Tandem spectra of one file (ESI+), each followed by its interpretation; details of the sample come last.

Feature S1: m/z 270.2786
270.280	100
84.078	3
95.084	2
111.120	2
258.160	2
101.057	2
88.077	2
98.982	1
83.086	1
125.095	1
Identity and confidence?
Tentative composition C17H36NO+. RT = 491 s

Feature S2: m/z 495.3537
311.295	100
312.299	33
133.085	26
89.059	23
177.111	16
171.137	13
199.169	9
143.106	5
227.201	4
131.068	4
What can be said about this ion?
Tentative composition C24H52N2O6P+. This scan alone may not settle the call. Estimated probability 0.61. RT = 480 s

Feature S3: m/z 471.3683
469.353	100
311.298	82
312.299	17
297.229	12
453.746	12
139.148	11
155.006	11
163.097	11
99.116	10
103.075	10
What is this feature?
Tentative composition C27H51O6+. RT = 493 s

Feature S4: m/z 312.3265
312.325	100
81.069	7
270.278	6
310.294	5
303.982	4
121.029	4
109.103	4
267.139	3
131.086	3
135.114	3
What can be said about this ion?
Peaks explained: 270.278 C17H36NO+, 81.069 C6H9+. Tentative composition C20H42NO+. RT = 501 s

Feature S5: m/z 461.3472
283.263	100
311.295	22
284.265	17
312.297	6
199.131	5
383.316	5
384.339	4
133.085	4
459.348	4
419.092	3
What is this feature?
Tentative composition C25H49O7+. This scan alone may not settle the call. Estimated probability 0.69. RT = 485 s

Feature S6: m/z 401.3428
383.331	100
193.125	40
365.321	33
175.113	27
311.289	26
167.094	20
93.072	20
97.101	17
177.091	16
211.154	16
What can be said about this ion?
Neutral losses: H2O to 383.331, 2 H2O to 365.321. Low-mass fragments fit 97.101 C7H13+. RT = 490 s

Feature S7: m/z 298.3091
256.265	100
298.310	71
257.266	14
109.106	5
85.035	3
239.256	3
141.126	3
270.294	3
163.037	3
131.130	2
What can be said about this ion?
Ion formula C19H40NO+; adduct and structure open. This scan alone may not settle the call. RT = 481 s

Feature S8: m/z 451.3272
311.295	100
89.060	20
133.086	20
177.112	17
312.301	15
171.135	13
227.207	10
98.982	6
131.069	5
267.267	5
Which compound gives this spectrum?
Ranked ion formulas (unconfirmed): C23H47O8+ (score 0.44, explains 52%). Low-mass fragments fit 133.086 C6H13O3+, 89.060 C4H9O2+. Possible markers: 133.086 (polyethylene glycol unit), 89.060 (polyethylene glycol unit). RT = 483 s

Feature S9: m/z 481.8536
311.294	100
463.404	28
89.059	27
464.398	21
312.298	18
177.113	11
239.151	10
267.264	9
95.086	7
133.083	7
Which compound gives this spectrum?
Low-mass fragments fit 95.086 C7H11+, 89.059 C4H9O2+. Possible markers: 89.059 (polyethylene glycol unit). RT = 482 s

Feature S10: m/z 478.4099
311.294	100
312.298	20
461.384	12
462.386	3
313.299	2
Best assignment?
Ion formula C26H56NO6+; adduct and structure open. Some main peaks are unassigned, so the spectrum may be mixed. RT = 497 s

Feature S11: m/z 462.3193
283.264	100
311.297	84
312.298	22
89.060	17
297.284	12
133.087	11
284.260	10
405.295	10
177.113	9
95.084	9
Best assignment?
Tentative composition C27H44NO5+. This scan alone may not settle the call. RT = 484 s

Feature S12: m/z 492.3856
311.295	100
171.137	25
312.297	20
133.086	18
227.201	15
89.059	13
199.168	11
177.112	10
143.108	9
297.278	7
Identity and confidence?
Tentative composition C26H54NO7+. This scan alone may not settle the call. Estimated probability 0.69. RT = 480 s.
Ranked candidates for C26H50O7 [M+NH4]+: 2-[2-[2-(2-octadecanoyloxyethoxy)ethoxy]ethoxy]acetic acid, CCCCCCCCCCCCCCCCCC(=O)OCCOCCOCCOCC(=O)O (0.48); none of these (0.52)

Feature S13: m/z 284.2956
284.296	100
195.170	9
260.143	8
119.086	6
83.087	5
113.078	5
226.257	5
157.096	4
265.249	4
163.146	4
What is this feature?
Ion formula C18H38NO+; adduct and structure open. This scan alone may not settle the call. RT = 503 s

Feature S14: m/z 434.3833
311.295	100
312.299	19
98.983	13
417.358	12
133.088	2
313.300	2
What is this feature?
Ion formula C24H52NO5+; adduct and structure open. Some main peaks are unassigned, so the spectrum may be mixed. RT = 499 s

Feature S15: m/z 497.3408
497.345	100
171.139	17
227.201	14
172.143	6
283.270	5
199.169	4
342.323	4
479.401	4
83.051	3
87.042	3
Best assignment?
Low-mass fragments fit 171.139 C10H19O2+. RT = 477 s

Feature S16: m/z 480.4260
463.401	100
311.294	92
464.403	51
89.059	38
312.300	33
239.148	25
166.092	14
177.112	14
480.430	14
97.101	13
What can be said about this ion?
Main product ions: 463.401 C26H55O6+, 239.148 C10H23O6+, 97.101 C7H13+. C26H58NO6+; most likely C26H54O6 as [M+NH4]+. No structure assigned. RT = 482 s

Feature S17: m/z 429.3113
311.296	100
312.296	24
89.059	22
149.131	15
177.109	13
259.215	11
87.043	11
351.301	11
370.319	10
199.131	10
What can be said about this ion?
Ranked ion formulas (unconfirmed): C26H41N2O3+ (score 0.33, explains 57%). Low-mass fragments fit 149.131 C11H17+, 89.059 C4H9O2+, 87.043 C4H7O2+. Possible markers: 89.059 (polyethylene glycol unit). RT = 486 s

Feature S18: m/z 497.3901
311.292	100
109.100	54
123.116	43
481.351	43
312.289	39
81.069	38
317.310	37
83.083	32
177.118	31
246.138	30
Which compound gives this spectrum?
Low-mass fragments fit 109.100 C8H13+, 81.069 C6H9+. RT = 492 s

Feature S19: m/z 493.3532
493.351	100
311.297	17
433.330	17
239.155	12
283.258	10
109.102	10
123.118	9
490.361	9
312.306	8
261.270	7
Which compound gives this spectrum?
Neutral losses: C2H4O2 to 433.330. RT = 501 s

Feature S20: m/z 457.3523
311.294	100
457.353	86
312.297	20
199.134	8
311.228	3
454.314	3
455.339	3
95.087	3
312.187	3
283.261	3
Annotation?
Tentative composition C26H49O6+. Estimated probability 0.61. RT = 490 s.
Ranked candidates for C26H48O6 [M+H]+: 6-(2-octadecanoyloxyethoxy)-6-oxohexanoic acid, CCCCCCCCCCCCCCCCCC(=O)OCCOC(=O)CCCCC(=O)O (0.46); none of these (0.54)

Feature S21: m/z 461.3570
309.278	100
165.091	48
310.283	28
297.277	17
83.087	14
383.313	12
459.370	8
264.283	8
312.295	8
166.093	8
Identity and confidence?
Unknown. RT = 473 s

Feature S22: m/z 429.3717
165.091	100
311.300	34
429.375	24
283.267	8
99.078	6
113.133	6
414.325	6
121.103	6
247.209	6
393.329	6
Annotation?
Assigned ions: 165.091 C10H13O2+, 113.133 C8H17+. Tentative composition C29H49O2+. Estimated probability 0.83. RT = 491 s

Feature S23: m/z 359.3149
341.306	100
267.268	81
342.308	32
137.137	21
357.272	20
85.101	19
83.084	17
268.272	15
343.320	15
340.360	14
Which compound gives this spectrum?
Main product ions: 341.306 C21H41O3+, 267.268 C18H35O+, 85.101 C6H13+. C21H43O4+; most likely C21H42O4 as [M+H]+. No structure assigned. RT = 473 s

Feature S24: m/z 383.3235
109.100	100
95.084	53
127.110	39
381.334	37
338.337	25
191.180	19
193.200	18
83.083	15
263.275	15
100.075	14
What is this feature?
No annotation. RT = 477 s

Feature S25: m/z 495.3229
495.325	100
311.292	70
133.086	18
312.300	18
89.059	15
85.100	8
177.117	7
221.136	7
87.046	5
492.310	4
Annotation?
Low-mass fragments fit 133.086 C6H13O3+, 89.059 C4H9O2+. Possible markers: 133.086 (polyethylene glycol unit), 89.059 (polyethylene glycol unit). RT = 483 s

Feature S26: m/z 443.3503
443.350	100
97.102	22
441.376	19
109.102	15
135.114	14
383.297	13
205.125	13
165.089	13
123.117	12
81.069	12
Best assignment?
Assigned ions: 123.117 C9H15+, 109.102 C8H13+, 97.102 C7H13+, 81.069 C6H9+. Tentative composition C29H47O3+. RT = 473 s

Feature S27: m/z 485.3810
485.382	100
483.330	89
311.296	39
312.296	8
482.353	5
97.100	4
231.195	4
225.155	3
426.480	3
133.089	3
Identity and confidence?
Tentative composition C28H53O6+. This scan alone may not settle the call. RT = 484 s

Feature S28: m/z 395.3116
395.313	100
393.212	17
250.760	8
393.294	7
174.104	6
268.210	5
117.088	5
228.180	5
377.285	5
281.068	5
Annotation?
Tentative composition C22H44NaO4+. This ion alone may not settle the call. RT = 500 s

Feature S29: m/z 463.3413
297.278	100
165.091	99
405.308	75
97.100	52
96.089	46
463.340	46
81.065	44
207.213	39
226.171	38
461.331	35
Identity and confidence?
Peaks explained: 297.278 C19H37O2+, 165.091 C10H13O2+. Tentative composition C28H47O5+. Some main peaks are unassigned, so the spectrum may be mixed. RT = 477 s

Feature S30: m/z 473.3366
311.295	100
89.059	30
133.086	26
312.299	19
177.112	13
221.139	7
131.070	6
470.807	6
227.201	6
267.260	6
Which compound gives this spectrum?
Tentative composition C28H45N2O4+. This scan alone may not settle the call. Estimated probability 0.74. RT = 483 s

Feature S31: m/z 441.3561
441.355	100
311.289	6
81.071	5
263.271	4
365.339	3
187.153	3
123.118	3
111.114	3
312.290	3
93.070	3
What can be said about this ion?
Tentative composition C26H49O5+. This scan alone may not settle the call. RT = 484 s

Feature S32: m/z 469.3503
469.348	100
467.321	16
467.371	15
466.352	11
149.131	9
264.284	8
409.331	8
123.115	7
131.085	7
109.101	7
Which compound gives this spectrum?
Low-mass fragments fit 131.085 C10H11+, 109.101 C8H13+. RT = 475 s

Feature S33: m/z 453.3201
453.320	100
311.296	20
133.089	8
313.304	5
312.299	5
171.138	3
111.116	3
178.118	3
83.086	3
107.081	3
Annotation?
Tentative composition C24H46NaO6+. This scan alone may not settle the call. RT = 486 s

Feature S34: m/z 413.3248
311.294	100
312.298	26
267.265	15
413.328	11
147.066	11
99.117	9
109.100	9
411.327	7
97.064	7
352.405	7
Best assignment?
Tentative composition C24H45O5+. This scan alone may not settle the call. Estimated probability 0.85. RT = 489 s.
Ranked candidates for C24H46O6 [M+H-H2O]+: Sorbitan stearate, CCCCCCCCCCCCCCCCCC(=O)OCC(O)C1OCC(O)C1O (0.30); none of these (0.70)

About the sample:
Organism: Homo sapiens
Acquired on: maXis
Preparation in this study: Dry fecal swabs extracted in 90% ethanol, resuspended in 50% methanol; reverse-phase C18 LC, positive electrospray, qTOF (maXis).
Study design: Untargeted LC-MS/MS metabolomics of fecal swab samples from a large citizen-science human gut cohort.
Material: feces
Extract: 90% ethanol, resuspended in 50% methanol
Dataset: AmericanGut3K dataset
